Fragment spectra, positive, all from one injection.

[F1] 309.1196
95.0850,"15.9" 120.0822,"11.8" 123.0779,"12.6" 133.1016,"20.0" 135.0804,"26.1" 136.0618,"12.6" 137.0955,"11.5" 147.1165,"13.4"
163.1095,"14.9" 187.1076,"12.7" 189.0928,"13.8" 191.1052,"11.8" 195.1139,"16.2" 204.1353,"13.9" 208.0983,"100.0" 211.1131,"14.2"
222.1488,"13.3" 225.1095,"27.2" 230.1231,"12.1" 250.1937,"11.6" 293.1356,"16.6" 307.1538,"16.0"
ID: Fragments with one fitting formula: 147.1165 C11H15+, 135.0804 C9H11O+, 133.1016 C10H13+, 95.0850 C7H11+. Formula: undetermined. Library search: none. tR 3.0 min.

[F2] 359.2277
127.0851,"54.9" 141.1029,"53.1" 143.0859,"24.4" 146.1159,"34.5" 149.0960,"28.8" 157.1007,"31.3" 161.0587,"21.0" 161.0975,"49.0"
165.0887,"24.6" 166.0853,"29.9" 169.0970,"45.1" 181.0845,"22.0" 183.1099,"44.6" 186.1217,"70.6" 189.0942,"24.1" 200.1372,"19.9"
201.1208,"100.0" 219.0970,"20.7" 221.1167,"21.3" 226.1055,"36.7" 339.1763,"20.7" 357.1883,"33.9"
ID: Fragments with one fitting formula: 157.1007 C12H13+, 149.0960 C10H13O+, 143.0859 C11H11+, 141.1029 C7H13N2O+. Formula: undetermined. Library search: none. tR 3.0 min.

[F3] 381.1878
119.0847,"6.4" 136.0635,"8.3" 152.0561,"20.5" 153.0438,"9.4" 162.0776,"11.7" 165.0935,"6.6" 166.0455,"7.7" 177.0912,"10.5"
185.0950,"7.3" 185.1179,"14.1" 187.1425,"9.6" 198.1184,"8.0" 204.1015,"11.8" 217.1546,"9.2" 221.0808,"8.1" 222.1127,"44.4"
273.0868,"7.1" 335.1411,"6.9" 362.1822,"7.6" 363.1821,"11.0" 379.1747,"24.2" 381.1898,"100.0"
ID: Ion formula probably C18H30NaO7+. This scan alone may not settle the call. tR 3.2 min.

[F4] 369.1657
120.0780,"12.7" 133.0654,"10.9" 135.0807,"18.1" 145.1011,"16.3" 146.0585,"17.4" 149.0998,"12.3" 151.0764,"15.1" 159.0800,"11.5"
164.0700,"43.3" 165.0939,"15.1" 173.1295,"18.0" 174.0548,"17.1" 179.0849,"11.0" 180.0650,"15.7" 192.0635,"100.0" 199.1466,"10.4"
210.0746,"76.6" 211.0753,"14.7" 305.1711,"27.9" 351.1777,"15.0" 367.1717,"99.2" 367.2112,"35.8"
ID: Ion formula probably C17H25N2O7+. This scan alone may not settle the call. tR 3.1 min.

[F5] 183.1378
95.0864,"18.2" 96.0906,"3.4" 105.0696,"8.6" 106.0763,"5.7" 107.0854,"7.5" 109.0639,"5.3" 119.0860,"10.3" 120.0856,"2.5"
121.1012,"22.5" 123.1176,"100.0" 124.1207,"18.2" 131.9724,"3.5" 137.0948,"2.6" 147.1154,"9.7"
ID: C11H19O2+; most likely C11H18O2 as [M+H]+. No structure assigned. This scan alone may not settle the call. tR 3.1 min.
Fragment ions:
  105.0696 = C8H9+ (loss of C3H10O2)
  107.0854 = C8H11+ (loss of C3H8O2)
  109.0639 = C7H9O+ (loss of C4H10O)
  119.0860 = C9H11+ (loss of C2H8O2)
  121.1012 = C9H13+ (loss of C2H6O2)
  123.1176 = C9H15+ (loss of C2H4O2)

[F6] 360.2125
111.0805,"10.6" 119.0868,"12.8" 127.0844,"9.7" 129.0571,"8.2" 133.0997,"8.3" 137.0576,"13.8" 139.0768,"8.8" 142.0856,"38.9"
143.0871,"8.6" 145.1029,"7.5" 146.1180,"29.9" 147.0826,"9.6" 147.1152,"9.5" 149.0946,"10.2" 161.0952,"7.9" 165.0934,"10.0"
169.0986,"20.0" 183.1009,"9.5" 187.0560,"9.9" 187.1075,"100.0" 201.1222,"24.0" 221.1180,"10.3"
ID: Ion formula probably C16H30N3O6+. tR 3.1 min.
Fragment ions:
  111.0805 = C7H11O+
  137.0576 = C6H7N3O+•
  142.0856 = C7H12NO2+
  146.1180 = C7H16NO2+
  149.0946 = C8H11N3+•
  161.0952 = C11H13O+
  183.1009 = C10H15O3+
  187.1075 = C8H15N2O3+
  201.1222 = C9H17N2O3+
  221.1180 = C13H17O3+

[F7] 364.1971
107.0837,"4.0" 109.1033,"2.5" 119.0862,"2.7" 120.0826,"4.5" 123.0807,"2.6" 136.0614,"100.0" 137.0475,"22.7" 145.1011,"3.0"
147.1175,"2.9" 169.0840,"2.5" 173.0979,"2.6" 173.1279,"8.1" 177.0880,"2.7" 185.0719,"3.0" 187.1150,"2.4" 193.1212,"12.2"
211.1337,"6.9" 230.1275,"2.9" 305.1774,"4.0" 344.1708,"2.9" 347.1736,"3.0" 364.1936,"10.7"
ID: Formula: undetermined. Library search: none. tR 3.2 min.

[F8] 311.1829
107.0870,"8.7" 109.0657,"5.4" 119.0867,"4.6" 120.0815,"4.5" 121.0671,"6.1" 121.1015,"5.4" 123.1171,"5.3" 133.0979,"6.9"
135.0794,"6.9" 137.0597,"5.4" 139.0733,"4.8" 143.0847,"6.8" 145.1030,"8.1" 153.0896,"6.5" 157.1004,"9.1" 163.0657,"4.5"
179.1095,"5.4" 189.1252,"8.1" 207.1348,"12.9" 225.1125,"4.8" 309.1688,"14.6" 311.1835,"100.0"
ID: Fragments with one fitting formula: 157.1004 C12H13+, 143.0847 C11H11+, 123.1171 C9H15+, 121.1015 C9H13+. Formula: undetermined. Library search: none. tR 3.1 min.

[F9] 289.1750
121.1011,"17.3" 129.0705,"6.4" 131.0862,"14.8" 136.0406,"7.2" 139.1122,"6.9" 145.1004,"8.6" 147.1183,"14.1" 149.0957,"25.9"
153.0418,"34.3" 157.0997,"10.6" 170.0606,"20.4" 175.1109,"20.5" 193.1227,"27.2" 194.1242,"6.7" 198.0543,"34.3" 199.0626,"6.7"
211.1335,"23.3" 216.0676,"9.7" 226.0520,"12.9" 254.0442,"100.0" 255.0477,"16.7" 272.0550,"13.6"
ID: Ion formula probably C13H25N2O5+. The call may need more than this one scan. Much of the strong signal is not assigned to this ion. tR 3.0 min.

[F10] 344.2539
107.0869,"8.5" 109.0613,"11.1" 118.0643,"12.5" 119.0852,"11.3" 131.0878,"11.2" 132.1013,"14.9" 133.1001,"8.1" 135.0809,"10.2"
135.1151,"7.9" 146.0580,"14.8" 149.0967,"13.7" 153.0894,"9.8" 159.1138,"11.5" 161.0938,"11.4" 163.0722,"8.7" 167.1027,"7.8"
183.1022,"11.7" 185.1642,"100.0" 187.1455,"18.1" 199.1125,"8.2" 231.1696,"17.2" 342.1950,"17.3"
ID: Ion formula C17H34N3O4+; adduct and structure open. This scan alone may not settle the call. tR 3.1 min.
Fragment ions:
  109.0613 = C2H9N2O3+
  118.0643 = C8H8N+
  119.0852 = C9H11+
  132.1013 = C6H14NO2+
  135.0809 = C9H11O+
  149.0967 = C10H13O+
  161.0938 = C9H11N3+•
  167.1027 = C5H15N2O4+
  183.1022 = C10H15O3+
  185.1642 = C10H21N2O+
  231.1696 = C11H23N2O3+

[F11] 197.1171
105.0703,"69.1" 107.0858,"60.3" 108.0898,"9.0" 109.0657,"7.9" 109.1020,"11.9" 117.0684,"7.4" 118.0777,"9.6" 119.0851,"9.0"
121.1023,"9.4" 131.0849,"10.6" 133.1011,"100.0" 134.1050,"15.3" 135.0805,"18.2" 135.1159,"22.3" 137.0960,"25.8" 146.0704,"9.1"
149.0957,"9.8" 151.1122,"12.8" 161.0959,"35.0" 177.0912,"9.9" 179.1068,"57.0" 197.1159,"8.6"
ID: [M+H]+ of C11H16O3, probably Loliolide, CC1(C)CC(O)CC2(C)OC(=O)C=C12. tR 3.1 min.
Ranked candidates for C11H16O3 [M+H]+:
  Loliolide, CC1(C)CC(O)CC2(C)OC(=O)C=C12: 0.85
  other: 0.15
Fragment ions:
  105.0703 = C8H9+ (loss of C3H8O3)
  107.0858 = C8H11+ (loss of C3H6O3)
  109.0657 = C7H9O+ (loss of C4H8O2)
  109.1020 = C8H13+ (loss of C3H4O3)
  119.0851 = C9H11+ (loss of C2H6O3)
  131.0849 = C10H11+ (loss of CH6O3)
  133.1011 = C10H13+ (loss of CH2O2 + H2O)
  135.0805 = C9H11O+ (loss of C2H6O2)
  135.1159 = C10H15+ (loss of CH2O3)
  137.0960 = C9H13O+ (loss of C2H4O2)
  149.0957 = C10H13O+ (loss of CH4O2)
  151.1122 = C10H15O+ (loss of CH2O2)
  161.0959 = C11H13O+ (loss of 2 H2O)
  179.1068 = C11H15O2+ (loss of H2O)
  197.1159 = precursor

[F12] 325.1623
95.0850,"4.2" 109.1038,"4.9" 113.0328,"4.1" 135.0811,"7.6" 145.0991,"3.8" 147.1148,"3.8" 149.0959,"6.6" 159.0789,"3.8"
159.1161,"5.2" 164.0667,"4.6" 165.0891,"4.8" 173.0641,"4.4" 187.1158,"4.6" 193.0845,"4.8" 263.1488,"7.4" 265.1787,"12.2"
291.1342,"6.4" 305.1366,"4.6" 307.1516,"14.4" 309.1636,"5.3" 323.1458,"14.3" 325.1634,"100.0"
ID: Ion formula probably C15H26NaO6+. This scan alone may not settle the call. tR 3.0 min.

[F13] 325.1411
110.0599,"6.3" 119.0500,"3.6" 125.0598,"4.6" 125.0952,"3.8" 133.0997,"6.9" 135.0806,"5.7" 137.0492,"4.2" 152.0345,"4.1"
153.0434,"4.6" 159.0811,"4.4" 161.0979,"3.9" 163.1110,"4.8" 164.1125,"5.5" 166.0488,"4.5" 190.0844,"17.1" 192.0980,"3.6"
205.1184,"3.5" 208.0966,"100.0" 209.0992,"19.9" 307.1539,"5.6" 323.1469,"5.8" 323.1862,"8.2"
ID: Fragments with one fitting formula: 135.0806 C9H11O+, 110.0599 C6H8NO+. Formula: undetermined. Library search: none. tR 3.2 min.

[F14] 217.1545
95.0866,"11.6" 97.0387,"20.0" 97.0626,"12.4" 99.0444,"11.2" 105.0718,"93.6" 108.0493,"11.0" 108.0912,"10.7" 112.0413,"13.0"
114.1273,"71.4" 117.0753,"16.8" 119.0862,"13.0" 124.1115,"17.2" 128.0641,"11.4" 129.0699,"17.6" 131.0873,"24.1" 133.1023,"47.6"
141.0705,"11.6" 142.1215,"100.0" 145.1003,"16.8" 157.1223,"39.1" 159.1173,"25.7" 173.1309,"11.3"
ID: Ion formula probably C10H21N2O3+. This scan alone may not settle the call. tR 3.2 min.

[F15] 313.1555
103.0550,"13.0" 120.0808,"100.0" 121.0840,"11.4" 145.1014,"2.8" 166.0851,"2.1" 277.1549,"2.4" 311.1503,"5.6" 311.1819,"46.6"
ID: Likely Phe-Phe, NC(Cc1ccccc1)C(=O)NC(Cc1ccccc1)C(=O)O or a close isomer (C18H20N2O3, [M+H]+). Class: Carboxylic acids and derivatives. tR 3.1 min.
Ranked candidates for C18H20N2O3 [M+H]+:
  Phe-Phe, NC(Cc1ccccc1)C(=O)NC(Cc1ccccc1)C(=O)O: 0.75
  other: 0.25
Fragment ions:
  103.0550 = C8H7+
  120.0808 = C8H10N+

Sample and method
Organism or sample type: Atta texana
MS platform: maXis
This injection: method: C18 reversed phase LC, maXis Q-TOF, ESI positive; setting: fungus garden layer A; extract: dichloromethane-methanol (2:1); material: fungus garden
Study: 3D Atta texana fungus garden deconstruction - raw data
